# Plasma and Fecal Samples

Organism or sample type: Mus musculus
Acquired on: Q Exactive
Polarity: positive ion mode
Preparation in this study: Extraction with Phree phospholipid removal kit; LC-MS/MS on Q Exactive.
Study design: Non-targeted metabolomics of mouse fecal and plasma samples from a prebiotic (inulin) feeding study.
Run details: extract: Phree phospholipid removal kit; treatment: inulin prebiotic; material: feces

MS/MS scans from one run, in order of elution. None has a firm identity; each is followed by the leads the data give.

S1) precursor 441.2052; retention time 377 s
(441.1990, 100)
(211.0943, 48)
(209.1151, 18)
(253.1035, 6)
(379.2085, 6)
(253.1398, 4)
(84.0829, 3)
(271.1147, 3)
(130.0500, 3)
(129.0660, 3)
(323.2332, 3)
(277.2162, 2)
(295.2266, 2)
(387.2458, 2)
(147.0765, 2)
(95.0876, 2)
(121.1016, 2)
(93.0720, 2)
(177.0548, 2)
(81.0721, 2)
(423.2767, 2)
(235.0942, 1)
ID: By mass alone: 130.0500 C5H8NO3+, 129.0660 C5H9N2O2+.

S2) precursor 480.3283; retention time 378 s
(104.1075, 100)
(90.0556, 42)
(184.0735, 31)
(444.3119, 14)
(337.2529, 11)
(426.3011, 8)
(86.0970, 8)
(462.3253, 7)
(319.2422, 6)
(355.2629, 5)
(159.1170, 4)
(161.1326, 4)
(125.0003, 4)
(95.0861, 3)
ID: By mass alone: 104.1075 C5H14NO+, 90.0556 C3H8NO2+, 86.0970 C5H12N+.

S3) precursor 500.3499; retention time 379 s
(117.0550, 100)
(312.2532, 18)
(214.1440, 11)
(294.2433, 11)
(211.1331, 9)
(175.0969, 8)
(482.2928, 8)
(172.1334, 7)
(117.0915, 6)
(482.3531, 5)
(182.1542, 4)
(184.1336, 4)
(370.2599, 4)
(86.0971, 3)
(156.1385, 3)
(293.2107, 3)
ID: Ranked ion formulas (unconfirmed): C27H51NO5P+, score 0.17. By mass alone: 117.0915 C6H13O2+, 117.0550 C5H9O3+.

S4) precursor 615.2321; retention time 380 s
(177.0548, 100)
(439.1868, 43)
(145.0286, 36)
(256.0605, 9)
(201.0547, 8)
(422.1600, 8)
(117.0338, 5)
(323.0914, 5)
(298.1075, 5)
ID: C34H35N2O9+; most likely C34H34N2O9 as [M+H]+. No structure assigned. (p = 0.70).
Fragment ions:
m/z 117.0338 C8H5O+
m/z 145.0286 C9H5O2+
m/z 177.0548 C10H9O3+
m/z 201.0547 C12H9O3+
m/z 256.0605 C14H10NO4+
m/z 298.1075 C17H16NO4+
m/z 323.0914 C19H15O5+
m/z 422.1600 C24H24NO6+
m/z 439.1868 C24H27N2O6+

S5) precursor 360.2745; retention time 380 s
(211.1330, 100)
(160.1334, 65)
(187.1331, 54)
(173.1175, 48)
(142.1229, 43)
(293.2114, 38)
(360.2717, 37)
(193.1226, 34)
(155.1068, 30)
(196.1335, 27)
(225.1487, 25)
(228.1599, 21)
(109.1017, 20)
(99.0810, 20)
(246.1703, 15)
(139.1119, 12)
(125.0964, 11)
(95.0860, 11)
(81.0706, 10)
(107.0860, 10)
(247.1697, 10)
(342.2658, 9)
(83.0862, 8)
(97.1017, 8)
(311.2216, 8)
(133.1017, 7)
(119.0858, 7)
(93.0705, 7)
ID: C19H38NO5+; most likely C19H37NO5 as [M+H]+. No structure assigned. (p = 0.85).
Fragment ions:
m/z 81.0706 C6H9+
m/z 83.0862 C6H11+
m/z 93.0705 C7H9+
m/z 95.0860 C7H11+
m/z 97.1017 C7H13+
m/z 99.0810 C6H11O+
m/z 107.0860 C8H11+
m/z 109.1017 C8H13+
m/z 119.0858 C9H11+
m/z 125.0964 C8H13O+
m/z 133.1017 C10H13+
m/z 139.1119 C9H15O+
m/z 142.1229 C8H16NO+
m/z 155.1068 C9H15O2+
m/z 160.1334 C8H18NO2+
m/z 173.1175 C9H17O3+
m/z 187.1331 C10H19O3+
m/z 193.1226 C12H17O2+
m/z 196.1335 C11H18NO2+
m/z 228.1599 C12H22NO3+
m/z 246.1703 C12H24NO4+
m/z 247.1697 C16H23O2+
m/z 293.2114 C18H29O3+ (CH9NO2 lost)
m/z 311.2216 C18H31O4+ (CH7NO lost)
m/z 342.2658 C19H36NO4+ (H2O lost)
m/z 360.2717 C19H38NO5+ (precursor)

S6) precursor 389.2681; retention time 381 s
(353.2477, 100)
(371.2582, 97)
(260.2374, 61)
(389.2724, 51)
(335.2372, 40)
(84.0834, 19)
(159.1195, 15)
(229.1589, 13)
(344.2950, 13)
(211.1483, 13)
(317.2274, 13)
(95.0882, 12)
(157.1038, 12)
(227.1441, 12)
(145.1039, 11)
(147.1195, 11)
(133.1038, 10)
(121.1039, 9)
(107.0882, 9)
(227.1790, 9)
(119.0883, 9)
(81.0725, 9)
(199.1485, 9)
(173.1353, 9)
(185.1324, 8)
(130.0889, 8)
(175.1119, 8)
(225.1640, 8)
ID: Losses from the precursor: H2O to 371.2582, 2 H2O to 353.2477, 3 H2O to 335.2372.

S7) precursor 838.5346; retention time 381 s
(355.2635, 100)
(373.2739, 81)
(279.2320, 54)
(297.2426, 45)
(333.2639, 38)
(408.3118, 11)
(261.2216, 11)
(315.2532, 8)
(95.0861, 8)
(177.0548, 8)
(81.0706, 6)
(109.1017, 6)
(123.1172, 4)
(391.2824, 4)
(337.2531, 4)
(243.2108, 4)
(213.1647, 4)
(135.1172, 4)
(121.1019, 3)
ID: By mass alone: 109.1017 C8H13+, 95.0861 C7H11+, 81.0706 C6H9+.

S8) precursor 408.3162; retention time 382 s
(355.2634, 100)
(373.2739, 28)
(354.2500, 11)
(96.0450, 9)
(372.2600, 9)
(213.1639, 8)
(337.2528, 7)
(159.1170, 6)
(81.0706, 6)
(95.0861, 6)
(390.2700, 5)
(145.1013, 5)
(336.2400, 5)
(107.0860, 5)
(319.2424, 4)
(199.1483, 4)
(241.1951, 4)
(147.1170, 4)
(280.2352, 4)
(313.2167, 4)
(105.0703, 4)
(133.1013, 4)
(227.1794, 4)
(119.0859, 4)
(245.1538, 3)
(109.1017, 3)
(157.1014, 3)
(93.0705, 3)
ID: By mass alone: 159.1170 C12H15+, 96.0450 C5H6NO+, 95.0861 C7H11+, 81.0706 C6H9+.

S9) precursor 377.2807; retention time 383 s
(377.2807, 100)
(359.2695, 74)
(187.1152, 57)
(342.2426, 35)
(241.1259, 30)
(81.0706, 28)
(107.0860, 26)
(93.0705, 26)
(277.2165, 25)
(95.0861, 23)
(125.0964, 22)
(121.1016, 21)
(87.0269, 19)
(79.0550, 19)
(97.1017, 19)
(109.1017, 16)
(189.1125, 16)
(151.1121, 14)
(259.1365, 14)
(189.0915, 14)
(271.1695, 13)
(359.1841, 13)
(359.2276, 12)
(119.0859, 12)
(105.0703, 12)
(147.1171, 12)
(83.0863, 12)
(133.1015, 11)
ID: Tentative composition C22H37N2O3+. Likely class: Steroids and steroid derivatives. (p = 0.88).
Ranked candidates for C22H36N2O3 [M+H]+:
CC(=NO)C1CCC2C3CCC4CC(=NO)CCC4(C)C3C(C)(O)CC12C 0.39
none of these 0.61
Fragment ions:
m/z 79.0550 C6H7+
m/z 81.0706 C6H9+
m/z 83.0863 C6H11+
m/z 93.0705 C7H9+
m/z 95.0861 C7H11+
m/z 97.1017 C7H13+
m/z 105.0703 C8H9+
m/z 107.0860 C8H11+
m/z 109.1017 C8H13+
m/z 119.0859 C9H11+
m/z 125.0964 C8H13O+
m/z 133.1015 C10H13+
m/z 147.1171 C11H15+
m/z 151.1121 C10H15O+
m/z 189.0915 C12H13O2+
m/z 277.2165 C18H29O2+
m/z 342.2426 C22H32NO2+ (H2O + NH3 lost)
m/z 359.2695 C22H35N2O2+ (H2O lost)
m/z 377.2807 C22H37N2O3+ (precursor)

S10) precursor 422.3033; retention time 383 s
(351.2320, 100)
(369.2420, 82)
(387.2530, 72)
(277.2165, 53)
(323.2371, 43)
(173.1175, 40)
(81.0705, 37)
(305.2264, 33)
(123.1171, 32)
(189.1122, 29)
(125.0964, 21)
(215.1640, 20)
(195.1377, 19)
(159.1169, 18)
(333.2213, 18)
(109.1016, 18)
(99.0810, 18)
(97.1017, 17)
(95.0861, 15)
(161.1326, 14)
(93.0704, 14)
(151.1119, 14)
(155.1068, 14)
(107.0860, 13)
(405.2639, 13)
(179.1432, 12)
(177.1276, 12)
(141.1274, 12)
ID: Ranked ion formulas (unconfirmed): C21H45NO5P+, score 0.20. By mass alone: 161.1326 C12H17+, 159.1169 C12H15+, 125.0964 C8H13O+, 123.1171 C9H15+, 109.1016 C8H13+, 107.0860 C8H11+, 99.0810 C6H11O+, 97.1017 C7H13+, 95.0861 C7H11+, 93.0704 C7H9+, 81.0705 C6H9+.

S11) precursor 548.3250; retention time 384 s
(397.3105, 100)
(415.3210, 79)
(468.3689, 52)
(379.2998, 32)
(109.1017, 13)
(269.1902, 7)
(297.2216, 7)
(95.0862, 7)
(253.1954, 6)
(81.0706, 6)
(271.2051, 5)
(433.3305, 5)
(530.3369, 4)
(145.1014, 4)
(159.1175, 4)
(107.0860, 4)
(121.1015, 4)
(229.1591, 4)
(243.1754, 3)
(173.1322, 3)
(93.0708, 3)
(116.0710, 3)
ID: Composition C27H50NO8S+; not identified further.

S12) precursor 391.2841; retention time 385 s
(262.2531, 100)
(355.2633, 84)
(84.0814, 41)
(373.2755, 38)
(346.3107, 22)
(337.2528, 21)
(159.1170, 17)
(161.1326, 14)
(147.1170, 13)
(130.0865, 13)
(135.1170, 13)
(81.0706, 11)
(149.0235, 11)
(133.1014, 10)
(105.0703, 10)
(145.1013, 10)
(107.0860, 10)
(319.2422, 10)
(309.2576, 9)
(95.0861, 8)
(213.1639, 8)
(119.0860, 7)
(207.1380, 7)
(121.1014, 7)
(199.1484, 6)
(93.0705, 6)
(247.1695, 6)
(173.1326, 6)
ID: Losses from the precursor: H2O to 373.2755, 2 H2O to 355.2633, 3 H2O to 337.2528. By mass alone: 173.1326 C13H17+, 161.1326 C12H17+, 159.1170 C12H15+, 147.1170 C11H15+, 145.1013 C11H13+, 135.1170 C10H15+, 133.1014 C10H13+, 130.0865 C6H12NO2+, 119.0860 C9H11+, 107.0860 C8H11+, 105.0703 C8H9+, 95.0861 C7H11+, 93.0705 C7H9+, 84.0814 C5H10N+, 81.0706 C6H9+.

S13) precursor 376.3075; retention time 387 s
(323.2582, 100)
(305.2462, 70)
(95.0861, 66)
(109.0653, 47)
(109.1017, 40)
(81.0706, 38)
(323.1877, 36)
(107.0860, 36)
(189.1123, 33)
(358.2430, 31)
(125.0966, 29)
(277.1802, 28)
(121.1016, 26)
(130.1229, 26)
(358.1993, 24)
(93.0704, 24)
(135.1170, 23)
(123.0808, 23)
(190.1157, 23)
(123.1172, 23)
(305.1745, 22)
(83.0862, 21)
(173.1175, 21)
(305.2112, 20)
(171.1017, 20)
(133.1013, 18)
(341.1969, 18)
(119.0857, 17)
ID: By mass alone: 135.1170 C10H15+, 133.1013 C10H13+, 130.1229 C7H16NO+, 125.0966 C8H13O+, 123.1172 C9H15+, 123.0808 C8H11O+, 119.0857 C9H11+, 109.1017 C8H13+, 109.0653 C7H9O+, 107.0860 C8H11+, 95.0861 C7H11+, 93.0704 C7H9+, 83.0862 C6H11+, 81.0706 C6H9+.

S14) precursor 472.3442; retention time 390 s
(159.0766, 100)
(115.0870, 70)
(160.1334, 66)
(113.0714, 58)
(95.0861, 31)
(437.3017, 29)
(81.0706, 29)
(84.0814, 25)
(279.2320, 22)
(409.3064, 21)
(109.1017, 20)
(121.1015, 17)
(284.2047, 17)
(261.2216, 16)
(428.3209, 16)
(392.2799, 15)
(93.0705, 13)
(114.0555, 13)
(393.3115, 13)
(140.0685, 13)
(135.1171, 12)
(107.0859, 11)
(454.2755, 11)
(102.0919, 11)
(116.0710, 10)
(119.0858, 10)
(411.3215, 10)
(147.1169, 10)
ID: By mass alone: 159.0766 C6H11N2O3+, 147.1169 C11H15+, 135.1171 C10H15+, 119.0858 C9H11+, 116.0710 C5H10NO2+, 115.0870 C5H11N2O+, 114.0555 C5H8NO2+, 113.0714 C5H9N2O+, 109.1017 C8H13+, 107.0859 C8H11+, 102.0919 C5H12NO+, 95.0861 C7H11+, 93.0705 C7H9+, 84.0814 C5H10N+, 81.0706 C6H9+.

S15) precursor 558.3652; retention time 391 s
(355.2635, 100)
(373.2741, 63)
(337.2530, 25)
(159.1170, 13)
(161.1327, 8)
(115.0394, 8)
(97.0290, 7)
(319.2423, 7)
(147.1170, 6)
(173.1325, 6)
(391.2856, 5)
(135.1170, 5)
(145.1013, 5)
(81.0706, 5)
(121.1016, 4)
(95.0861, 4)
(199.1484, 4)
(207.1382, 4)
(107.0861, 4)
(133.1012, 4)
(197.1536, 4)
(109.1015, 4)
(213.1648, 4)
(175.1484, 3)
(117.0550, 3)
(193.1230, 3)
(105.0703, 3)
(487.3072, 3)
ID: By mass alone: 173.1325 C13H17+, 161.1327 C12H17+, 159.1170 C12H15+, 147.1170 C11H15+, 135.1170 C10H15+, 115.0394 C5H7O3+, 97.0290 C5H5O2+.

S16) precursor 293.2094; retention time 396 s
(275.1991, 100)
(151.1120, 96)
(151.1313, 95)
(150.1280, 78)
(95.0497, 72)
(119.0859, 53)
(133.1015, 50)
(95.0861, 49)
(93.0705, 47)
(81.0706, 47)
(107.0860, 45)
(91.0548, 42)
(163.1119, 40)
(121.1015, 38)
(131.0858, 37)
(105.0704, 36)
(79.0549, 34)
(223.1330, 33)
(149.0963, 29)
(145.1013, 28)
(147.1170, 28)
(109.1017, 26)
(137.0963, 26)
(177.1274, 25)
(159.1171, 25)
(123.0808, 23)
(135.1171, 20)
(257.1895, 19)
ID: Losses from the precursor: H2O to 275.1991, 2 H2O to 257.1895. By mass alone: 159.1171 C12H15+, 151.1120 C10H15O+, 149.0963 C10H13O+, 147.1170 C11H15+, 145.1013 C11H13+, 137.0963 C9H13O+, 135.1171 C10H15+, 133.1015 C10H13+, 131.0858 C10H11+, 109.1017 C8H13+, 95.0861 C7H11+, 93.0705 C7H9+, 91.0548 C7H7+, 81.0706 C6H9+, 79.0549 C6H7+.

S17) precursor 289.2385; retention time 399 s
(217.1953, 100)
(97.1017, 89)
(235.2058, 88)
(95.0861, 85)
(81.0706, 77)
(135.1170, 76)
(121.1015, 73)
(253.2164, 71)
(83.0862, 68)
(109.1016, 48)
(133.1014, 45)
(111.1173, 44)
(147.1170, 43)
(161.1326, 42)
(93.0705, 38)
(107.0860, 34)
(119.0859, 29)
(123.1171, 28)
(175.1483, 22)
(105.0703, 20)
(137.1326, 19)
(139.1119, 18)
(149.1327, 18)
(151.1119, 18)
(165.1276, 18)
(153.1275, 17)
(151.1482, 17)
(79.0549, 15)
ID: C16H33O4+; most likely C16H32O4 as [M+H]+. No structure assigned. Likely class: Fatty Acyls. (p = 0.99).
Ranked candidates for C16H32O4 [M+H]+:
10,16-dihydroxyhexadecanoic acid, O=C(O)CCCCCCCCC(O)CCCCCCO 0.13
9,16-dihydroxy-palmitic acid, O=C(O)CCCCCCCC(O)CCCCCCCO 0.05
11,16-dihydroxyhexadecanoic acid, O=C(O)CCCCCCCCCC(O)CCCCCO 0.03
none of these 0.79
Fragment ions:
m/z 79.0549 C6H7+
m/z 81.0706 C6H9+
m/z 83.0862 C6H11+
m/z 93.0705 C7H9+
m/z 95.0861 C7H11+
m/z 97.1017 C7H13+
m/z 105.0703 C8H9+
m/z 107.0860 C8H11+
m/z 109.1016 C8H13+
m/z 111.1173 C8H15+
m/z 119.0859 C9H11+
m/z 123.1171 C9H15+
m/z 133.1014 C10H13+
m/z 135.1170 C10H15+
m/z 137.1326 C10H17+
m/z 139.1119 C9H15O+
m/z 147.1170 C11H15+
m/z 149.1327 C11H17+
m/z 151.1119 C10H15O+
m/z 151.1482 C11H19+
m/z 153.1275 C10H17O+
m/z 175.1483 C13H19+
m/z 217.1953 C16H25+ (H8O4 lost)
m/z 235.2058 C16H27O+ (3 H2O lost)
m/z 253.2164 C16H29O2+ (2 H2O lost)

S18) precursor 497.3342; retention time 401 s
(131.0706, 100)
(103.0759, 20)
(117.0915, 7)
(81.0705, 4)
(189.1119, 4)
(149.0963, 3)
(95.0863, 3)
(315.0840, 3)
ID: C24H49O10+; most likely C24H48O10 as [M+H]+. No structure assigned. (p = 0.74).
Ranked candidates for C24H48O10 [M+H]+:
CC(O)COC(C)COC(C)COC(C)COC(C)COC(C)COC(C)COC(C)C(=O)O (in silico) 0.09
CC(O)COC(C)COC(C)COC(C)C(=O)OC(C)COC(C)COC(C)COC(C)CO 0.06
CC(O)COC(C)COC(C)COC(C)COC(C)COC(C)COC(C)COCCC(=O)O 0.04
none of these 0.81
Fragment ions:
m/z 103.0759 C5H11O2+
m/z 117.0915 C6H13O2+
m/z 131.0706 C6H11O3+

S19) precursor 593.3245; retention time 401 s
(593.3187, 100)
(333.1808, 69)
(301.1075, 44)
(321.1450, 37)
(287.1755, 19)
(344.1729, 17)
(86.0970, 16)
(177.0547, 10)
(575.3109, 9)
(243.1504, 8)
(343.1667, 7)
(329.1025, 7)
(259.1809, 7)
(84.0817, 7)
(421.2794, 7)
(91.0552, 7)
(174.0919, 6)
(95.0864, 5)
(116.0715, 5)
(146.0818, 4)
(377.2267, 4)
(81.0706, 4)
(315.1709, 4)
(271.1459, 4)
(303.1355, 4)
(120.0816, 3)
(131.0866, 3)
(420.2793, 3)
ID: Ranked ion formulas (unconfirmed): C34H45N2O7+, score 0.12. By mass alone: 146.0818 C6H12NO3+, 116.0715 C5H10NO2+, 95.0864 C7H11+, 91.0552 C7H7+, 86.0970 C5H12N+, 84.0817 C5H10N+, 81.0706 C6H9+.
